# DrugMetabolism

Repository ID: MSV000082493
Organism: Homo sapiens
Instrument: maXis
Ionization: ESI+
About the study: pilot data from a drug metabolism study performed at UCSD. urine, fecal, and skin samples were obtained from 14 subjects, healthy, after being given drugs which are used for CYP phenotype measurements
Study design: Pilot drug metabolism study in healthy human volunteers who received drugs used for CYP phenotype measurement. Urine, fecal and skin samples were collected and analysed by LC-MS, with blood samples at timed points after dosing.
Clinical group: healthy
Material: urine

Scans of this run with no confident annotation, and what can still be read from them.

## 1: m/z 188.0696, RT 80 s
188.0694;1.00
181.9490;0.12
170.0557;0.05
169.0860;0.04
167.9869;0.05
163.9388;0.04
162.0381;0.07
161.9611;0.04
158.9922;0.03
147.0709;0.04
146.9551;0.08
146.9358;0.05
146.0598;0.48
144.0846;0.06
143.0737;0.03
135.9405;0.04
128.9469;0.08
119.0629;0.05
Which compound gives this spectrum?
The ion is C11H10NO2+.

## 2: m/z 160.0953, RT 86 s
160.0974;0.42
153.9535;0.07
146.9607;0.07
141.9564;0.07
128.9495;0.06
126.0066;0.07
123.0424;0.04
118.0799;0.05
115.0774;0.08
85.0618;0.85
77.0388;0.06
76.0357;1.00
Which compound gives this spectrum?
Ion formula probably C7H14NO3+. A better scan would help confirm this. Some main peaks are unassigned, so the spectrum may be mixed.

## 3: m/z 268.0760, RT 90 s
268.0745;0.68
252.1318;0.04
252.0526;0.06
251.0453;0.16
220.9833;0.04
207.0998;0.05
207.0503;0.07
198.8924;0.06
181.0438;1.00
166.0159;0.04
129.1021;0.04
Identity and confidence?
Ion formula probably C11H14N3O3S+. A better scan would help confirm this.
Possible structures for C11H13N3O3S [M+H]+ (probability): COc1ccc2nc(SCC(N)C(=O)O)[nH]c2c1 0.29; something else 0.71
Assigned peaks: 268.0745 C11H14N3O3S+ (precursor); 251.0453 C11H11N2O3S+ (loss of NH3); 181.0438 C8H9N2OS+ (loss of C3H5NO2)

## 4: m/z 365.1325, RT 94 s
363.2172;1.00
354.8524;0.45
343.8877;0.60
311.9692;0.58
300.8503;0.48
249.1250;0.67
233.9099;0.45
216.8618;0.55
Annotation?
The ion is C20H22NaO5+. Another ion of the same compound would help confirm this.

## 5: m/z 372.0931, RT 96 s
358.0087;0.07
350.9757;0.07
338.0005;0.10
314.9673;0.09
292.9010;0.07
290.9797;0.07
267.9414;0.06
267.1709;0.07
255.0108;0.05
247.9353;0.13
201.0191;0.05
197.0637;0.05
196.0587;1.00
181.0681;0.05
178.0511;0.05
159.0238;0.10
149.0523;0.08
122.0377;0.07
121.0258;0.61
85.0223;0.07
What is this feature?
C15H18NO10+; most likely C15H17NO10 as [M+H]+. No structure assigned. A better scan would help confirm this.
Possible structures for C15H17NO10 [M+H]+ (probability): O=C(O)CNC(=O)c1ccccc1OC1OC(C(=O)O)C(O)C(O)C1O 0.18; O=C(O)CNC(=O)c1ccc(OC2OC(C(=O)O)C(O)C(O)C2O)cc1 (in silico) 0.06; salicyluric beta-glucuronide, O=C(CNC(=O)c1ccccc1O)OC1OC(C(=O)O)C(O)C(O)C1O 0.04; something else 0.72
Assigned peaks: 255.0108 C10H7O8+; 196.0587 C9H10NO4+; 181.0681 C6H13O6+; 178.0511 C9H8NO3+

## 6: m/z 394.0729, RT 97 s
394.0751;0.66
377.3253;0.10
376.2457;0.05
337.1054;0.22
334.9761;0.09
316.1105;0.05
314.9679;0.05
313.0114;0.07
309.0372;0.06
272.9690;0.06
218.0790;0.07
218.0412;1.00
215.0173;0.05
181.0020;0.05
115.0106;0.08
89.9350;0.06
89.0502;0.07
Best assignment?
C15H17NNaO10+; most likely C15H17NO10 as [M+Na]+. No structure assigned. A better scan would help confirm this.
Possible structures for C15H17NO10 [M+Na]+ (probability): O=C(O)CNC(=O)c1ccccc1OC1OC(C(=O)O)C(O)C(O)C1O 0.16; salicyluric beta-glucuronide, O=C(CNC(=O)c1ccccc1O)OC1OC(C(=O)O)C(O)C(O)C1O 0.03; something else 0.81
Assigned peaks: 394.0751 C15H17NNaO10+ (precursor); 218.0412 C9H9NNaO4+

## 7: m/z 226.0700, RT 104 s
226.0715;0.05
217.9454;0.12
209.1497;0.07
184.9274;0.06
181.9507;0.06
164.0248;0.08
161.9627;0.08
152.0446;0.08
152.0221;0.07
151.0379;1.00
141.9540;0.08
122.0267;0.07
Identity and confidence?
Ion formula probably C10H12NO5+.
Assigned peaks: 226.0715 C10H12NO5+ (precursor); 151.0379 C8H7O3+ (loss of C2H5NO2)

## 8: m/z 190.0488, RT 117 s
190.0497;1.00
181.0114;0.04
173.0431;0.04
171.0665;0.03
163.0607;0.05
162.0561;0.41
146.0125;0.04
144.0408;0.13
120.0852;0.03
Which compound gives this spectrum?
The ion is C10H8NO3+. A better scan would help confirm this.

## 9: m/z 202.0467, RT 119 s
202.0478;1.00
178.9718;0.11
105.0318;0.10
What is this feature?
The ion is C9H9NNaO3+. Another ion of the same compound would help confirm this.

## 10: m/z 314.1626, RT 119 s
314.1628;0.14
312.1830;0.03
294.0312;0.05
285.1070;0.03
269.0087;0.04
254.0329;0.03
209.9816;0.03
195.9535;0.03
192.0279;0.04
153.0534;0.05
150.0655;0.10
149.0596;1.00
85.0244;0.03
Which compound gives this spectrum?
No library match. Ranked ion formulas (unconfirmed): C15H24NO6+ 0.08.

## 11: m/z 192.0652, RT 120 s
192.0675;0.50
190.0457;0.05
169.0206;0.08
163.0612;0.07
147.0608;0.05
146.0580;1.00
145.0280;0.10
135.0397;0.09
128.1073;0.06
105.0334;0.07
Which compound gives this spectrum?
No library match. Ranked ion formulas (unconfirmed): C10H10NO3+ 0.95. If right, neutral C10H9NO3, [M+H]+. Assuming C10H10NO3+: peaks explained: 146.0580 C9H8NO+, 145.0280 C9H5O2+, 105.0334 C7H5O+. Mass differences fit CH2O2 to 146.0580.

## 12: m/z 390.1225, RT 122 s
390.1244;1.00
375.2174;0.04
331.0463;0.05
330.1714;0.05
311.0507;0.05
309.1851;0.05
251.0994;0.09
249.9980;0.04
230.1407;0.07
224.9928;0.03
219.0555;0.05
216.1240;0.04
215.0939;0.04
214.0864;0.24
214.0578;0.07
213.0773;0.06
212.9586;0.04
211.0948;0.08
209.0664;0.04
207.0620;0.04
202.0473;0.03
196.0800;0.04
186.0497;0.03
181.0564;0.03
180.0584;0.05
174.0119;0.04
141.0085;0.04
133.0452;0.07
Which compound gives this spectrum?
C16H24NO8S+; most likely C16H24NO8S as [M]+. No structure assigned. Class: Cinnamic acids and derivatives. A better scan would help confirm this.
Possible structures for C16H24NO8S [M]+ (probability): COc1cc(C=CC(=O)OCC[N+](C)(C)C)cc(OC)c1OS(=O)(=O)O (in silico) 0.12; something else 0.88
Assigned peaks: 390.1244 C16H24NO8S+ (precursor); 331.0463 C13H15O8S+ (loss of C3H9N); 216.1240 C10H18NO4+; 214.0864 C13H12NO2+; 213.0773 C7H17O5S+; 211.0948 C11H15O4+; 209.0664 C7H13O7+; 202.0473 C11H8NO3+

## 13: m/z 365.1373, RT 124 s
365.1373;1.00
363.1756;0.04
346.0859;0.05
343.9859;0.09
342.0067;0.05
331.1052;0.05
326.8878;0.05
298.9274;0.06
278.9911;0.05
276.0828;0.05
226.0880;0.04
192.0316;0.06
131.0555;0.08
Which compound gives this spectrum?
The ion is C20H22NaO5+. Another ion of the same compound would help confirm this.

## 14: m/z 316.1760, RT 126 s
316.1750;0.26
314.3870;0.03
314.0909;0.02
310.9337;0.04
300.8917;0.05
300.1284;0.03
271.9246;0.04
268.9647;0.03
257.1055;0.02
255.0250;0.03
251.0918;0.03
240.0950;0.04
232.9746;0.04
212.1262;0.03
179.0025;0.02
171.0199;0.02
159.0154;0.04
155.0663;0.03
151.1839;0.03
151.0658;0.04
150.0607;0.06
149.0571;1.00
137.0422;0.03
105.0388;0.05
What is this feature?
Ion formula probably C15H26NO6+. A better scan would help confirm this. Some main peaks are unassigned, so the spectrum may be mixed.

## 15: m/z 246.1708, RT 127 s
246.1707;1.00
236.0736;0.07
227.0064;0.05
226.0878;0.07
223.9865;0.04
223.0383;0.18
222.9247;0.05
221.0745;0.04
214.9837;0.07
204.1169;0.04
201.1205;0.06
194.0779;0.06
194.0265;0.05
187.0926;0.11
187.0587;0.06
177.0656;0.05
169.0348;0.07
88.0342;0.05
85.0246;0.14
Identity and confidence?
Ion formula probably C12H24NO4+. A better scan would help confirm this.

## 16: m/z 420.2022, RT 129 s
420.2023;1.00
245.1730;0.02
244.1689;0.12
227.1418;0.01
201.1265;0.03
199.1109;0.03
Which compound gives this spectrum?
[M+H]+ of C22H29NO7; a weak lead is O=C(O)C1OC(Oc2ccc3c(c2)C24CCCCC2C(C3)NCC4)C(O)C(O)C1O or something close to it. Class: Morphinans.
Possible structures for C22H29NO7 [M+H]+ (probability): O=C(O)C1OC(Oc2ccc3c(c2)C24CCCCC2C(C3)NCC4)C(O)C(O)C1O 0.68; O=C(O)C1OC(Oc2ccc3c(c2)C24CCNC(CC2)CC4CC3)C(O)C(O)C1O 0.04; something else 0.28
Assigned peaks: 420.2023 C22H30NO7+ (precursor); 244.1689 C16H22NO+; 227.1418 C16H19O+; 201.1265 C14H17O+; 199.1109 C14H15O+

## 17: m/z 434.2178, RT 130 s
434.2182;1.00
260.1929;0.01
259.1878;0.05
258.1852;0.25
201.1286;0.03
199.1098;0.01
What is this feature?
[M+H]+ of C23H31NO7; a weak lead is dextrorphan O-glucuronide, CN1CCC23CCCCC2C1Cc1ccc(OC2OC(C(=O)O)C(O)C(O)C2O)cc13 or something close to it. Class: Morphinans.
Possible structures for C23H31NO7 [M+H]+ (probability): dextrorphan O-glucuronide, CN1CCC23CCCCC2C1Cc1ccc(OC2OC(C(=O)O)C(O)C(O)C2O)cc13 0.68; C[N+]1(C2OC(C(=O)[O-])C(O)C(O)C2O)CCC23CCCCC2C1Cc1ccc(O)cc13 (in silico) 0.03; something else 0.29
Assigned peaks: 434.2182 C23H32NO7+ (precursor); 258.1852 C17H24NO+; 201.1286 C14H17O+; 199.1098 C14H15O+

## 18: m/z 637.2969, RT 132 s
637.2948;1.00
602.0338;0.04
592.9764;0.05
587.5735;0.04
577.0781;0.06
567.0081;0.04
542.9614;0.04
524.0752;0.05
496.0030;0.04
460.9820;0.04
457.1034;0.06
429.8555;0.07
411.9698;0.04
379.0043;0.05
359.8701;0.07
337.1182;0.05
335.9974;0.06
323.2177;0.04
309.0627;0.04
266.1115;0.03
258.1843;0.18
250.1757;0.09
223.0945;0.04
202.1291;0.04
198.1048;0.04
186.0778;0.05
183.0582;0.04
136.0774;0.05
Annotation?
The ion is C31H45N2O12+. A better scan would help confirm this.

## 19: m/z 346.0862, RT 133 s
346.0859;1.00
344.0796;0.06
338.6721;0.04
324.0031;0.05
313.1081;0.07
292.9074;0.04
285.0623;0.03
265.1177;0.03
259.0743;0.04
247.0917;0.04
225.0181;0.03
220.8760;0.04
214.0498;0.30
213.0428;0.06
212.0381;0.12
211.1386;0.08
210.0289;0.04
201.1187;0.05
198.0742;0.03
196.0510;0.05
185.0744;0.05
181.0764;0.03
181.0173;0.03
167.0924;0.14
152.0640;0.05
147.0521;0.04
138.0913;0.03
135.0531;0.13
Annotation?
C16H16N3O4S+; most likely C16H15N3O4S as [M+H]+. No structure assigned. Class: Benzimidazoles. A better scan would help confirm this.
Possible structures for C16H15N3O4S [M+H]+ (probability): COc1c(C(=O)O)cnc(CSc2nc3ccc(O)cc3[nH]2)c1C (in silico) 0.17; something else 0.83
Assigned peaks: 346.0859 C16H16N3O4S+ (precursor); 247.0917 C13H15N2OS+ (loss of C3HNO3); 214.0498 C12H8NO3+; 212.0381 C9H10NO3S+; 198.0742 C9H12NO4+; 196.0510 C11H6N3O+; 181.0764 C12H9N2+; 138.0913 C8H12NO+
